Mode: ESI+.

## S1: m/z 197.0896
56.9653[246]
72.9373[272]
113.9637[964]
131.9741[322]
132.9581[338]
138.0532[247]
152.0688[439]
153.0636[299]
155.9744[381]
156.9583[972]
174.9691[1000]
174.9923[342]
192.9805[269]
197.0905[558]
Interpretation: Precursor loses CH3NO to 152.0688. RT = 0.4 min

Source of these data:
Source: Mus musculus
Mass spectrometer: Q Exactive
Preparation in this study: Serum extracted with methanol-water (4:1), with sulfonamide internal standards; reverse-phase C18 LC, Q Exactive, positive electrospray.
Sample: extract: methanol-water (4:1); strain: C57BL/6N; material: serum; treatment: control (no sleep deprivation); health: healthy; method: C18 reverse phase, positive mode, Q Exactive
Project: ONR Primary - plasma
Accession: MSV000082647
